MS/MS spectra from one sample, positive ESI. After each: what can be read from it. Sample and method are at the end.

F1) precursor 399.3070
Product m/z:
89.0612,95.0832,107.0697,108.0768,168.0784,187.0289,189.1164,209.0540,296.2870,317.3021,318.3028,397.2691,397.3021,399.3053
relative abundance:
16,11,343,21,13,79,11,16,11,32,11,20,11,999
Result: Ion C21H44NaO5+, likely [M+Na]+ of C21H44O5; structure open. Another ion of the same compound would help confirm this. Retention time: 425 s.
Peak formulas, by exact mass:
  107.0697 = C4H11O3+
  317.3021 = C19H41O3+ (C2H3NaO2 lost)
  399.3053 = C21H44NaO5+ precursor

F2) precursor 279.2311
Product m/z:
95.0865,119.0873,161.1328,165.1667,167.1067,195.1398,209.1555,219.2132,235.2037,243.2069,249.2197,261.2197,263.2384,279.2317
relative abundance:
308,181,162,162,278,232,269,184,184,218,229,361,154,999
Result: The ion is C18H31O2+. Retention time: 420 s.

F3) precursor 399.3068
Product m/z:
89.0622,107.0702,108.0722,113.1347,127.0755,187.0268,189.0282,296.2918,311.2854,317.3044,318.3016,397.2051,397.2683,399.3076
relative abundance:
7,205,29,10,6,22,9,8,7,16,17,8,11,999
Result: Ion C21H44NaO5+, likely [M+Na]+ of C21H44O5; structure open. Another ion of the same compound would help confirm this. Retention time: 424 s.
Peak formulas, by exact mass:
  107.0702 = C4H11O3+
  317.3044 = C19H41O3+ (C2H3NaO2 lost)
  399.3076 = C21H44NaO5+ precursor

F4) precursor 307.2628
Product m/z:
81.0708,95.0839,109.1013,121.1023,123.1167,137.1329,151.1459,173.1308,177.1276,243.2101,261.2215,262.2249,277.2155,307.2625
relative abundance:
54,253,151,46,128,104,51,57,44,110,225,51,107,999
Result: Ion C20H35O2+, likely [M+H]+ of C20H34O2; structure open. Retention time: 426 s.
Peak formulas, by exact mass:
  81.0708 = C6H9+
  95.0839 = C7H11+
  109.1013 = C8H13+ (C12H22O2 lost)
  123.1167 = C9H15+ (C11H20O2 lost)
  137.1329 = C10H17+ (C10H18O2 lost)
  177.1276 = C12H17O+ (C8H18O lost)
  243.2101 = C18H27+ (C2H8O2 lost)
  261.2215 = C18H29O+ (C2H6O lost)
  277.2155 = C18H29O2+ (C2H6 lost)
  307.2625 = C20H35O2+ precursor

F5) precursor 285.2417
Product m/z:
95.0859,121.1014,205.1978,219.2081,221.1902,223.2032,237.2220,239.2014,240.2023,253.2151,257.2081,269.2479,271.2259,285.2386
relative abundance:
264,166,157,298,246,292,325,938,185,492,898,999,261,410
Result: The ion is C17H33O3+. This scan alone may not settle the call. Retention time: 414 s.

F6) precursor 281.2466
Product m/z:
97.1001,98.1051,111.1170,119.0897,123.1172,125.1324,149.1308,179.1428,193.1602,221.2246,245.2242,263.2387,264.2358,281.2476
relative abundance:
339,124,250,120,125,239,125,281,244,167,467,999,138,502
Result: The ion is C18H33O2+. Likely class: Fatty Acyls. May be an in-source fragment. Retention time: 442 s.
Peak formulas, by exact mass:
  97.1001 = C7H13+ (C11H20O2 lost)
  111.1170 = C8H15+ (C10H18O2 lost)
  123.1172 = C9H15+ (C9H18O2 lost)
  125.1324 = C9H17+ (C9H16O2 lost)
  149.1308 = C11H17+ (C7H16O2 lost)
  179.1428 = C12H19O+ (C6H14O lost)
  221.2246 = C16H29+ (C2H4O2 lost)
  245.2242 = C18H29+ (2 H2O lost)
  281.2476 = C18H33O2+ precursor

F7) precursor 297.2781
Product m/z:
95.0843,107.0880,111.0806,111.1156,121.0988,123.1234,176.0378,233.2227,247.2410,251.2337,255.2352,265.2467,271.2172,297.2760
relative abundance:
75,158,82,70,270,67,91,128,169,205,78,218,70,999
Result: Ion formula probably C19H37O2+. Retention time: 444 s.

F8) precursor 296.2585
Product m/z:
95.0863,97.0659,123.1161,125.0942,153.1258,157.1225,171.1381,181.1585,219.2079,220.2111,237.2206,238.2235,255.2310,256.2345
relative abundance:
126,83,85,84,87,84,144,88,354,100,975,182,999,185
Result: Ion formula probably C18H34NO2+. This scan alone may not settle the call. Retention time: 431 s.
Peak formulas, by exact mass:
  95.0863 = C7H11+
  123.1161 = C9H15+ (C9H19NO2 lost)
  153.1258 = C10H17O+ (C8H17NO lost)
  157.1225 = C9H17O2+ (C9H17N lost)
  171.1381 = C10H19O2+ (C8H15N lost)
  181.1585 = C12H21O+ (C6H13NO lost)
  237.2206 = C16H29O+ (C2H5NO lost)
  255.2310 = C16H31O2+ (C2H3N lost)

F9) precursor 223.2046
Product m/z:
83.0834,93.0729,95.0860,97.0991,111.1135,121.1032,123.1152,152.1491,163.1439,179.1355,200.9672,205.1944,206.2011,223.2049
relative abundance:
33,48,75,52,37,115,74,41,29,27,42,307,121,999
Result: The ion is C15H27O+. This scan alone may not settle the call. Retention time: 413 s.
Peak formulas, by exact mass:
  95.0860 = C7H11+ (C8H16O lost)
  123.1152 = C9H15+ (C6H12O lost)
  205.1944 = C15H25+ (H2O lost)
  223.2049 = C15H27O+ precursor

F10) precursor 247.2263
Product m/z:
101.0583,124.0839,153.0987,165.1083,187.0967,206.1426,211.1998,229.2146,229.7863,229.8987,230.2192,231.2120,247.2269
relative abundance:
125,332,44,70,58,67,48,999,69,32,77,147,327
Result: Ion formula probably C14H31O3+. This scan alone may not settle the call. Retention time: 420 s.
Peak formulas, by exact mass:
  101.0583 = C5H9O2+ (C9H22O lost)
  229.2146 = C14H29O2+ (H2O lost)
  247.2269 = C14H31O3+ precursor

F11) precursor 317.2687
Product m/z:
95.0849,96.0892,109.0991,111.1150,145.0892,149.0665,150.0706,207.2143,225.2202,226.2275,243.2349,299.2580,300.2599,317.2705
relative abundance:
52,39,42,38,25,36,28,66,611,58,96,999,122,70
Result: Likely the lipid MG 15:0 (C18H36O4, [M+H]+). Retention time: 415 s.
Peak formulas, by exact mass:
  95.0849 = C7H11+
  225.2202 = C15H29O+ (C3H8O3 lost)
  299.2580 = C18H35O3+ (H2O lost)
  317.2705 = C18H37O4+ precursor

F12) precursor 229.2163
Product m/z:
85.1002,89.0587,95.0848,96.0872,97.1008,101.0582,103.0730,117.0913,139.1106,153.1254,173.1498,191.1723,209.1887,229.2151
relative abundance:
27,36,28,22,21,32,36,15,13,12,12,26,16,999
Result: The ion is C14H29O2+. Retention time: 415 s.

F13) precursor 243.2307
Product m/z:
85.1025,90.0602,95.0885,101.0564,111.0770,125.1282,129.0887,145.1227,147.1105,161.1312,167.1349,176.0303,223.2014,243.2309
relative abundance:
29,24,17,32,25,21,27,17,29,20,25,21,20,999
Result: The ion is C15H31O2+. This scan alone may not settle the call. Retention time: 437 s.

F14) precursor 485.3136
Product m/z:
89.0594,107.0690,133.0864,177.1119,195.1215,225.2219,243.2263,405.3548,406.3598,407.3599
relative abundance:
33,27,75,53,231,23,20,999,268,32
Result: [M+H]+ of C23H48O8S; a weak lead is CCCCCCCCCCCCCCCOCCOCCOCCOCCOS(=O)(=O)O or something close to it. Likely class: Organic sulfuric acids and derivatives. Retention time: 442 s.
Peak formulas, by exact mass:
  133.0864 = C6H13O3+
  177.1119 = C8H17O4+
  195.1215 = C8H19O5+
  405.3548 = C23H49O5+ (SO3 lost)
Structure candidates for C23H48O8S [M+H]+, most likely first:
  CCCCCCCCCCCCCCCOCCOCCOCCOCCOS(=O)(=O)O, p=52%
  other, p=48%

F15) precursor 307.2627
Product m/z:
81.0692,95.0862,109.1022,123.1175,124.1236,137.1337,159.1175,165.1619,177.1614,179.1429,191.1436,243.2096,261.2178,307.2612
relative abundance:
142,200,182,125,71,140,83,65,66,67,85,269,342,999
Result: A weak lead: FA 18:3 ethyl ester, C20H34O2, [M+H]+. Retention time: 429 s.
Peak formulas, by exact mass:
  81.0692 = C6H9+
  95.0862 = C7H11+
  109.1022 = C8H13+ (C12H22O2 lost)
  123.1175 = C9H15+ (C11H20O2 lost)
  159.1175 = C12H15+ (C8H20O2 lost)
  165.1619 = C12H21+ (C8H14O2 lost)
  179.1429 = C12H19O+ (C8H16O lost)
  191.1436 = C13H19O+ (C7H16O lost)
  243.2096 = C18H27+ (C2H8O2 lost)
  307.2612 = C20H35O2+ precursor

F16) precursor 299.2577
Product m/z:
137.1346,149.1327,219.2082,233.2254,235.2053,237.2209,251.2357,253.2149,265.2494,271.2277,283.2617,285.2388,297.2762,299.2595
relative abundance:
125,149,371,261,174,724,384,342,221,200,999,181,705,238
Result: The ion is C18H35O3+. This scan alone may not settle the call. Retention time: 440 s.
Peak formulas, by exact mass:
  149.1327 = C11H17+ (C7H18O3 lost)
  219.2082 = C16H27+ (C2H8O3 lost)
  233.2254 = C17H29+ (CH6O3 lost)
  235.2053 = C16H27O+ (C2H8O2 lost)
  237.2209 = C16H29O+ (C2H6O2 lost)
  251.2357 = C17H31O+ (CH4O2 lost)
  253.2149 = C16H29O2+ (C2H6O lost)
  271.2277 = C16H31O3+ (C2H4 lost)
  299.2595 = C18H35O3+ precursor

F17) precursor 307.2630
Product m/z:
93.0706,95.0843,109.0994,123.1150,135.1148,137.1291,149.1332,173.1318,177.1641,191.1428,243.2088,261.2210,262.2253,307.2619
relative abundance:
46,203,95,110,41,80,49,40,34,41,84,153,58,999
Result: The ion is C20H35O2+. This scan alone may not settle the call. Retention time: 428 s.
Peak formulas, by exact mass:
  93.0706 = C7H9+
  95.0843 = C7H11+
  149.1332 = C11H17+ (C9H18O2 lost)
  177.1641 = C13H21+ (C7H14O2 lost)
  191.1428 = C13H19O+ (C7H16O lost)
  243.2088 = C18H27+ (C2H8O2 lost)
  261.2210 = C18H29O+ (C2H6O lost)
  307.2619 = C20H35O2+ precursor

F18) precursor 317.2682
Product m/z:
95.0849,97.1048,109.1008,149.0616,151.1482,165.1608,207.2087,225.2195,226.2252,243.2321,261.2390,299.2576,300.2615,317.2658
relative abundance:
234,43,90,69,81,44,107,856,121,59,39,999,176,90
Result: Likely the lipid MG 15:0 (C18H36O4, [M+H]+). Retention time: 412 s.
Peak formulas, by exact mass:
  95.0849 = C7H11+
  109.1008 = C8H13+
  151.1482 = C11H19+ (C7H18O4 lost)
  207.2087 = C15H27+ (C3H10O4 lost)
  225.2195 = C15H29O+ (C3H8O3 lost)
  243.2321 = C15H31O2+ (C3H6O2 lost)
  299.2576 = C18H35O3+ (H2O lost)
  317.2658 = C18H37O4+ precursor

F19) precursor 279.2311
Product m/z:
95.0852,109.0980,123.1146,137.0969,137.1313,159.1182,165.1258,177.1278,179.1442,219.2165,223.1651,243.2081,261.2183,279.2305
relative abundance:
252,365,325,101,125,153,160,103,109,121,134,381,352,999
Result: The ion is C18H31O2+. Retention time: 424 s.

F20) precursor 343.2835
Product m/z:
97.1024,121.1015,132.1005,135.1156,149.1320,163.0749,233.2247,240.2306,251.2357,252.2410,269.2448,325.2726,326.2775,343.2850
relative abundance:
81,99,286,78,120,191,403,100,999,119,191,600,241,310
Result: Ion C20H39O4+, likely [M+H]+ of C20H38O4; structure open. Likely class: Glycerolipids. Retention time: 420 s.
Peak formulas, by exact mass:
  121.1015 = C9H13+
  135.1156 = C10H15+
  149.1320 = C11H17+ (C9H22O4 lost)
  233.2247 = C17H29+ (C3H10O4 lost)
  251.2357 = C17H31O+ (C3H8O3 lost)
  269.2448 = C17H33O2+ (C3H6O2 lost)
  325.2726 = C20H37O3+ (H2O lost)
  343.2850 = C20H39O4+ precursor

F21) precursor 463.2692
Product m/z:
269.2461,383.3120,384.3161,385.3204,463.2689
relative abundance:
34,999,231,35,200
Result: Likely 2-[2-(2-pentadecoxyethoxy)ethoxy]ethyl hydrogen sulfate, CCCCCCCCCCCCCCCOCCOCCOCCOS(=O)(=O)O or a close isomer (C21H44O7S, [M+Na]+). Likely class: Organic sulfuric acids and derivatives. Retention time: 436 s.
Peak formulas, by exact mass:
  383.3120 = C21H44NaO4+ (SO3 lost)
  463.2689 = C21H44NaO7S+ precursor
Structure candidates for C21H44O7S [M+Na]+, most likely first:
  2-[2-(2-pentadecoxyethoxy)ethoxy]ethyl hydrogen sulfate, CCCCCCCCCCCCCCCOCCOCCOCCOS(=O)(=O)O, p=71%
  other, p=29%

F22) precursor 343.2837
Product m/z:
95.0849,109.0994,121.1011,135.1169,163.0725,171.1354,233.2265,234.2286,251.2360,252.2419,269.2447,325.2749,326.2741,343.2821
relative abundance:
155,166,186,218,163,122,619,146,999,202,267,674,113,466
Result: Ion C20H39O4+, likely [M+H]+ of C20H38O4; structure open. Likely class: Glycerolipids. Retention time: 424 s.
Peak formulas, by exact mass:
  95.0849 = C7H11+
  121.1011 = C9H13+
  135.1169 = C10H15+
  233.2265 = C17H29+ (C3H10O4 lost)
  251.2360 = C17H31O+ (C3H8O3 lost)
  269.2447 = C17H33O2+ (C3H6O2 lost)
  325.2749 = C20H37O3+ (H2O lost)
  343.2821 = C20H39O4+ precursor

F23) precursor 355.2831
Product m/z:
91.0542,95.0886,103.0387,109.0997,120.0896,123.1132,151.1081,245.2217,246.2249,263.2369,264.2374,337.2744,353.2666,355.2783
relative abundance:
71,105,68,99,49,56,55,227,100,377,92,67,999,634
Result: Ranked ion formulas (unconfirmed): C21H39O4+ (50% of fragment height). The first would be C21H38O4 as [M+H]+. Under C21H39O4+: fragments: 337.2744 C21H37O3+, 263.2369 C18H31O+, 109.0997 C8H13+, 103.0387 C4H7O3+, 91.0542 C7H7+. Retention time: 426 s.

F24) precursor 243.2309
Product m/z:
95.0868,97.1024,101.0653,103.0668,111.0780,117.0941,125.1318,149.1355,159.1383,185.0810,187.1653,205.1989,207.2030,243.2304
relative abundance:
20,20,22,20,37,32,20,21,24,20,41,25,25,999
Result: Ion formula probably C15H31O2+. Retention time: 434 s.

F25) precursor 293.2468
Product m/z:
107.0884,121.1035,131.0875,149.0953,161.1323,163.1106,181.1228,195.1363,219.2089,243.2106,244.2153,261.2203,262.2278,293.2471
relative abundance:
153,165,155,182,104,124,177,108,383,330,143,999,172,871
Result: A weak lead: FA 18:3 methyl ester, C19H32O2, [M+H]+. Retention time: 427 s.
Peak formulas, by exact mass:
  149.0953 = C10H13O+ (C9H20O lost)
  161.1323 = C12H17+ (C7H16O2 lost)
  163.1106 = C11H15O+ (C8H18O lost)
  181.1228 = C11H17O2+ (C8H16 lost)
  195.1363 = C12H19O2+ (C7H14 lost)
  219.2089 = C16H27+ (C3H6O2 lost)
  243.2106 = C18H27+ (CH6O2 lost)
  261.2203 = C18H29O+ (CH4O lost)
  293.2471 = C19H33O2+ precursor

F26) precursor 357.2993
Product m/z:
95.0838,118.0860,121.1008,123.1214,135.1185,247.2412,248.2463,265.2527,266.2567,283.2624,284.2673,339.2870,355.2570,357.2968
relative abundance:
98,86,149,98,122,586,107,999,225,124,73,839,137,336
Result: Ion C21H41O4+, likely [M+H]+ of C21H40O4; structure open. This scan alone may not settle the call. Retention time: 441 s.
Peak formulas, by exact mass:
  121.1008 = C9H13+
  247.2412 = C18H31+ (C3H10O4 lost)
  265.2527 = C18H33O+ (C3H8O3 lost)
  283.2624 = C18H35O2+ (C3H6O2 lost)
  339.2870 = C21H39O3+ (H2O lost)
  357.2968 = C21H41O4+ precursor

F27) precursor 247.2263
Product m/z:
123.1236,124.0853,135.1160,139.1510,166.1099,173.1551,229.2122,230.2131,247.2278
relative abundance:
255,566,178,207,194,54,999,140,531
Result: Ion formula probably C14H31O3+. This scan alone may not settle the call. Retention time: 417 s.

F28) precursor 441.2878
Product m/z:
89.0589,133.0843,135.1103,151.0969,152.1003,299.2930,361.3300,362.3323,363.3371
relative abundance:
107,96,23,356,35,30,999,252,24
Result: [M+H]+ of C21H44O7S; a weak lead is 2-[2-(2-pentadecoxyethoxy)ethoxy]ethyl hydrogen sulfate, CCCCCCCCCCCCCCCOCCOCCOCCOS(=O)(=O)O or something close to it. Likely class: Organic sulfuric acids and derivatives. Retention time: 436 s.
Peak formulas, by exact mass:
  89.0589 = C4H9O2+
  133.0843 = C6H13O3+
  151.0969 = C6H15O4+
  361.3300 = C21H45O4+ (SO3 lost)
Structure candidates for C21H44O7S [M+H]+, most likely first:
  2-[2-(2-pentadecoxyethoxy)ethoxy]ethyl hydrogen sulfate, CCCCCCCCCCCCCCCOCCOCCOCCOS(=O)(=O)O, p=62%
  other, p=38%

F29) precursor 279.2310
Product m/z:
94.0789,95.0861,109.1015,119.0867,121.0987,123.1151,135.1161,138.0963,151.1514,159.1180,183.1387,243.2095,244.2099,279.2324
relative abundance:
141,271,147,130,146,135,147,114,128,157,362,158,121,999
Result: The ion is C18H31O2+. Retention time: 425 s.

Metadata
Organism: Homo sapiens
MS platform: maXis
Preparation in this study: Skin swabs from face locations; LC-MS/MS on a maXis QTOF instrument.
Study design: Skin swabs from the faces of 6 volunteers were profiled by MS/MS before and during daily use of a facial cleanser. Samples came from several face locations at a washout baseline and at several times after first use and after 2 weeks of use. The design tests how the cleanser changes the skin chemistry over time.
Time: day 1, 8 hours after first use
Treatment: Colgate facial cleanser
Material: facial skin swab
Study: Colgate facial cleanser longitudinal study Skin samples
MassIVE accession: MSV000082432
